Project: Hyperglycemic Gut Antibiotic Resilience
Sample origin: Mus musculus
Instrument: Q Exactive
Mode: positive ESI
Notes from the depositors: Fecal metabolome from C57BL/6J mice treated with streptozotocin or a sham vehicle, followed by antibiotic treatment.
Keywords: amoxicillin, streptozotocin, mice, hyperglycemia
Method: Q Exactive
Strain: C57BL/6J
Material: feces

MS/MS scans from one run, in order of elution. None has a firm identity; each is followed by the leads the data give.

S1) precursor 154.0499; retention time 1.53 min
154.050, 100 = C7H8NO3+ precursor;
126.055, 13 = C6H8NO2+ loss of CO;
108.044, 6 = C6H6NO+ loss of CH2O2;
110.060, 5 = C6H8NO+ loss of CO2;
136.075, 4;
126.091, 3;
108.081, 3;
84.081, 3;
55.934, 3;
112.039, 3 = C5H6NO2+ loss of C2H2O;
80.049, 2 = C5H6N+ loss of C2H2O3;
112.076, 2;
98.060, 2 = C5H8NO+ loss of C2O2;
135.946, 2;
124.039, 2 = C6H6NO2+ loss of CH2O;
127.050, 2;
95.060, 2;
72.937, 1
Best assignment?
Ion C7H8NO3+, likely [M+H]+ of C7H7NO3; structure open. Estimated probability 0.81.

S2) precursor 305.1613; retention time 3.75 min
70.065, 100 = C4H8N+;
112.087, 44 = C5H10N3+;
305.158, 16 = C15H21N4O3+ precursor;
84.081, 5 = C5H10N+;
177.054, 4 = C10H9O3+;
145.028, 3;
117.034, 2
What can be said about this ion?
Best ion formula, uncertain: C15H21N4O3+. Estimated probability 0.54.
Chance of each structure for C15H20N4O3 [M+H]+: COc1cc(C=CC(=O)NC2CCCN2C(=N)N)ccc1O (in silico) (0.13); not listed (0.87)

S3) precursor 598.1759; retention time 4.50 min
151.039, 100 = C8H7O3+;
179.070, 37 = C10H11O3+;
137.060, 19 = C8H9O2+;
70.065, 5;
86.096, 4;
84.081, 3;
67.054, 2
Which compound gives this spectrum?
Best ion formula, uncertain: C26H32NO15+. Estimated probability 0.74.

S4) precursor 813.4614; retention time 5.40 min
141.018, 100 = C6H5O4+;
439.356, 87 = C30H47O2+;
95.085, 85 = C7H11+;
457.366, 78 = C30H49O3+;
109.101, 57 = C8H13+;
85.028, 56 = C4H5O2+;
107.085, 55 = C8H11+;
421.347, 45 = C30H45O+;
121.101, 44 = C9H13+;
95.013, 41 = C5H3O2+;
119.085, 39 = C9H11+;
147.117, 38 = C11H15+;
135.117, 36 = C10H15+;
133.101, 35 = C10H13+;
81.070, 34 = C6H9+;
93.070, 34 = C7H9+;
149.132, 34 = C11H17+;
105.070, 33 = C8H9+
What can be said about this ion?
Tentatively Kudzusaponin SA1, CC1(C)CC2C3=CCC4C5(C)CCC(OC6OC(C(=O)O)C(O)C(O)C6OC6OC(CO)C(O)C(O)C6O)C(C)(CO)C5CCC4(C)C3(C)CCC2(C)C(O)C1O or a related isomer (C42H68O15, [M+H]+). Estimated probability 0.52.
Chance of each structure for C42H68O15 [M+H]+: Kudzusaponin SA1, CC1(C)CC2C3=CCC4C5(C)CCC(OC6OC(C(=O)O)C(O)C(O)C6OC6OC(CO)C(O)C(O)C6O)C(C)(CO)C5CCC4(C)C3(C)CCC2(C)C(O)C1O (0.09); CC1(CO)CCC2(CO)C(O)CC3(C)C(=CCC4C5(C)CCC(OC6OC(C(=O)O)C(O)C(OC7OC(CO)C(O)C(O)C7O)C6O)C(C)(C)C5CCC43C)C2C1 (0.05); not listed (0.86)

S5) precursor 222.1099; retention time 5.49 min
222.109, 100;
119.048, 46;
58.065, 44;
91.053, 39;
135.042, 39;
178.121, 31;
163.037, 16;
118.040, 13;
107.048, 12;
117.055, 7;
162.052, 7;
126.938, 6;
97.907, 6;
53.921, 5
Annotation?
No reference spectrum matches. No confident formula. Losses from the precursor: CO2 to 178.121, C3H9N to 163.037. Low-mass fragments fit 117.055 C5H9O3+, 58.065 C3H8N+.

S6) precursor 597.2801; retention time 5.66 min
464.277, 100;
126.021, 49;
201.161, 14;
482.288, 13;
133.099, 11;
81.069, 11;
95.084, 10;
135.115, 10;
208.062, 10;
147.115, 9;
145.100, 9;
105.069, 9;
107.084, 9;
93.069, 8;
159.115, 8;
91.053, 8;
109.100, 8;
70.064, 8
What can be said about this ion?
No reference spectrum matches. No confident formula. Low-mass fragments fit 91.053 C7H7+, 81.069 C6H9+, 70.064 C4H8N+.

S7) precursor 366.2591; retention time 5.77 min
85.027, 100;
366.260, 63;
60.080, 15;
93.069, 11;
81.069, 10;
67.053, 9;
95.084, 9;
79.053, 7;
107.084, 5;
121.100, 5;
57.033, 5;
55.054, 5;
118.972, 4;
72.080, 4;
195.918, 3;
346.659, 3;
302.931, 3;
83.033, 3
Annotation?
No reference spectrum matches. Formula candidates: C16H36N3O6+ (46% of fragment height). Low-mass fragments fit 67.053 C5H7+, 60.080 C3H10N+.

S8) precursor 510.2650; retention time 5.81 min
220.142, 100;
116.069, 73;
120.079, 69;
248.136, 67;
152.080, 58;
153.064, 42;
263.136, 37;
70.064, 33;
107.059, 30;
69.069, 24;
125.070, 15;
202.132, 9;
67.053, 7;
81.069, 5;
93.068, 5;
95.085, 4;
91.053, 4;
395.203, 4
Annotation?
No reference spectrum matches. No confident formula. Low-mass fragments fit 69.069 C5H9+, 67.053 C5H7+.

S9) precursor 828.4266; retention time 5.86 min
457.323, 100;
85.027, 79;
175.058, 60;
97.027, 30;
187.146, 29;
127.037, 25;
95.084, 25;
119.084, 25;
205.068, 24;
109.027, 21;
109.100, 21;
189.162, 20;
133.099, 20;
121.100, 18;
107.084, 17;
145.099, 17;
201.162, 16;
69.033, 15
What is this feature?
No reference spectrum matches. No confident formula.

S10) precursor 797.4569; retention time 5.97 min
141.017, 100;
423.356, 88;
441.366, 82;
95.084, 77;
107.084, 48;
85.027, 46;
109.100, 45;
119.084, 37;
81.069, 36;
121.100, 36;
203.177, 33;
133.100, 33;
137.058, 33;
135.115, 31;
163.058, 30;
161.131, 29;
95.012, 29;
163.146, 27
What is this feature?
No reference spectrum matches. No confident formula.

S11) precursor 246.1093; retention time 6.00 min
204.099, 100 = C10H15NNaO2+ loss of C2H2O;
246.110, 49 = C12H17NNaO3+ precursor;
158.058, 32 = C8H9NNaO+ loss of C4H8O2;
232.094, 25 = C11H15NNaO3+ loss of CH2;
186.089, 19 = C10H13NNaO+ loss of C2H4O2;
130.064, 11;
103.053, 5;
57.069, 5 = C4H9+;
97.075, 4;
62.059, 3;
163.800, 3;
81.016, 3;
86.095, 3;
51.957, 3;
61.075, 3
Annotation?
Best ion formula, uncertain: C12H17NNaO3+. Estimated probability 0.69.

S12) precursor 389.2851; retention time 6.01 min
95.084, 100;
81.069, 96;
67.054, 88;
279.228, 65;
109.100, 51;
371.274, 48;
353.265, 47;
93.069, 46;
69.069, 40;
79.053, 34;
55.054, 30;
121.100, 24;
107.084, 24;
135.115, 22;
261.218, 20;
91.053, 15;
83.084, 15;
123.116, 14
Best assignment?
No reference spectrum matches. No confident formula. Losses from the precursor: H2O to 371.274. Low-mass fragments fit 69.069 C5H9+, 67.054 C5H7+, 55.054 C4H7+.

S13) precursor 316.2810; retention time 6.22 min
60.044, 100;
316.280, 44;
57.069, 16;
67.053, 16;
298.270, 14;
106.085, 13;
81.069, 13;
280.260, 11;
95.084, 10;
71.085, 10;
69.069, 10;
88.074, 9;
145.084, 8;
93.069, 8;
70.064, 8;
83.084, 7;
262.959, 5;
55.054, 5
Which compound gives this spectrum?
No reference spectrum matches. No confident formula. Losses from the precursor: H2O to 298.270, 2 H2O to 280.260. Low-mass fragments fit 70.064 C4H8N+, 69.069 C5H9+, 67.053 C5H7+, 60.044 C2H6NO+, 57.069 C4H9+.

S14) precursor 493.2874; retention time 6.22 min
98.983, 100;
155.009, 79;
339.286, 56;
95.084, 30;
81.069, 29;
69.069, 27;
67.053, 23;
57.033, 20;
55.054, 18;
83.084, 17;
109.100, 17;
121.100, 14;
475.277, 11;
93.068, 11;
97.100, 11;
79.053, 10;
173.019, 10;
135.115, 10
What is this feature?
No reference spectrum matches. No confident formula. Losses from the precursor: H2O to 475.277. Low-mass fragments fit 69.069 C5H9+, 67.053 C5H7+, 57.033 C3H5O+, 55.054 C4H7+.

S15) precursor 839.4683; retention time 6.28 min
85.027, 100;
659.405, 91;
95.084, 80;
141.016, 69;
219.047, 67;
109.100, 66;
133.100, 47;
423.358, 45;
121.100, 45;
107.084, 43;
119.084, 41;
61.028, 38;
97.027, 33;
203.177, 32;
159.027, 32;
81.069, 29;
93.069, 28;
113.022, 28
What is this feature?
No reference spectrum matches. No confident formula. Losses from the precursor: C6H12O6 to 659.405. Low-mass fragments fit 61.028 C2H5O2+.

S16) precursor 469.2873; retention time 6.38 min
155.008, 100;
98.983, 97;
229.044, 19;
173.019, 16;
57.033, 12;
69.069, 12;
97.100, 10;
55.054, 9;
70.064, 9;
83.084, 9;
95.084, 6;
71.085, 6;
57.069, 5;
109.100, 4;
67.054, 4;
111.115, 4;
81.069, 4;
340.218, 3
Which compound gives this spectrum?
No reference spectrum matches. No confident formula. Low-mass fragments fit 70.064 C4H8N+, 57.069 C4H9+, 57.033 C3H5O+, 55.054 C4H7+.

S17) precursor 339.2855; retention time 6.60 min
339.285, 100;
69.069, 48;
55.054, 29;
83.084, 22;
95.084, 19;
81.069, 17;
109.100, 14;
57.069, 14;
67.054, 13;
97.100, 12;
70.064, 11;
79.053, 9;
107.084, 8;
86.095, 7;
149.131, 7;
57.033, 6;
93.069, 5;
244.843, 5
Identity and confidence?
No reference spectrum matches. No confident formula. Low-mass fragments fit 81.069 C6H9+, 69.069 C5H9+, 67.054 C5H7+, 57.069 C4H9+, 57.033 C3H5O+, 55.054 C4H7+.

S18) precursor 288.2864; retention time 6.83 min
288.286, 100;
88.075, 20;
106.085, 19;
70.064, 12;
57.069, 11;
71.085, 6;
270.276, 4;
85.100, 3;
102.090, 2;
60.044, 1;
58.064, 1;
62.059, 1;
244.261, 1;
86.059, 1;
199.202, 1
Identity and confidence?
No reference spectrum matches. No confident formula. Losses from the precursor: H2O to 270.276. Low-mass fragments fit 71.085 C5H11+, 70.064 C4H8N+, 60.044 C2H6NO+, 57.069 C4H9+.

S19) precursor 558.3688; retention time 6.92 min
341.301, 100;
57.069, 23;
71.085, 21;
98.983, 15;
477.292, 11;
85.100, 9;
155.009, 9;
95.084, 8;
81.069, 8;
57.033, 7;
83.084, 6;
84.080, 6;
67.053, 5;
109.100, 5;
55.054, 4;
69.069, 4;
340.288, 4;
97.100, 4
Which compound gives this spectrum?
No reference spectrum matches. No confident formula. Low-mass fragments fit 57.069 C4H9+, 57.033 C3H5O+.

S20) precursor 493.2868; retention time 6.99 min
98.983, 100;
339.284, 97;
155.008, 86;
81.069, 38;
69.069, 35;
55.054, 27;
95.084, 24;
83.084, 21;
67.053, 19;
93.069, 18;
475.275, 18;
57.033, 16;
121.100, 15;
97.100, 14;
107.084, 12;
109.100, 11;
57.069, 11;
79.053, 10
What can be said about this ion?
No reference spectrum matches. No confident formula. Losses from the precursor: H2O to 475.275. Low-mass fragments fit 69.069 C5H9+, 67.053 C5H7+, 57.069 C4H9+, 57.033 C3H5O+, 55.054 C4H7+.

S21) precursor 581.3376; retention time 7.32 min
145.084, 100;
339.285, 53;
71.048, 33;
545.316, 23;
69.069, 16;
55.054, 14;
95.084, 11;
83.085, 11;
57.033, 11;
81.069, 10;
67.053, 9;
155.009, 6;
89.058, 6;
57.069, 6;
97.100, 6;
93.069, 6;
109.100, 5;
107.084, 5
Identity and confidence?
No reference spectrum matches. No confident formula. Losses from the precursor: 2 H2O to 545.316. Low-mass fragments fit 69.069 C5H9+, 57.069 C4H9+, 57.033 C3H5O+, 55.054 C4H7+.

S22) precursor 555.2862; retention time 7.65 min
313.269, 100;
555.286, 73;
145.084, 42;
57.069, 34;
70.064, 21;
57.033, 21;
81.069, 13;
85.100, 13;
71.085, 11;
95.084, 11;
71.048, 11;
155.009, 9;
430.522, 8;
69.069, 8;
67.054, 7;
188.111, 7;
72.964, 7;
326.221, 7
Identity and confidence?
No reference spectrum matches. No confident formula. Low-mass fragments fit 85.100 C6H13+, 71.085 C5H11+, 70.064 C4H8N+, 69.069 C5H9+, 67.054 C5H7+, 57.069 C4H9+, 57.033 C3H5O+.

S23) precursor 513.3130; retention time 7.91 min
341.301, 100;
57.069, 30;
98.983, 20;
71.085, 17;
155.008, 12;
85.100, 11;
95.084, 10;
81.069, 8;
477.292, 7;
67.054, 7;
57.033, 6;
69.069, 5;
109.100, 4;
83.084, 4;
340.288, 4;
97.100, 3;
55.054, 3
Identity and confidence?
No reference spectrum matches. No confident formula. Low-mass fragments fit 71.085 C5H11+, 69.069 C5H9+, 67.054 C5H7+, 57.069 C4H9+, 57.033 C3H5O+.

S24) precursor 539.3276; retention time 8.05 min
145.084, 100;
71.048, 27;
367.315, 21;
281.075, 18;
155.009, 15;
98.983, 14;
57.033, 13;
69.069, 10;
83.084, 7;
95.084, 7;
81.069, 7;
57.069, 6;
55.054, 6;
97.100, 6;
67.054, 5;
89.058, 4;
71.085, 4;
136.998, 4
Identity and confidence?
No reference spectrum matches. No confident formula. Low-mass fragments fit 69.069 C5H9+, 57.069 C4H9+, 57.033 C3H5O+, 55.054 C4H7+.

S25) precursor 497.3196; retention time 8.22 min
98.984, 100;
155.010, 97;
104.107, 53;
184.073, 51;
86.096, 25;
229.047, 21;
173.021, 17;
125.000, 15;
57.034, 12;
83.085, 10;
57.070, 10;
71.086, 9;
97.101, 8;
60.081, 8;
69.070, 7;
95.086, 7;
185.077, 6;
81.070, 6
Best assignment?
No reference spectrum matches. No confident formula. Low-mass fragments fit 104.107 C5H14NO+, 97.101 C7H13+, 95.086 C7H11+, 86.096 C5H12N+, 83.085 C6H11+, 81.070 C6H9+, 71.086 C5H11+, 69.070 C5H9+, 60.081 C3H10N+, 57.070 C4H9+, 57.034 C3H5O+.
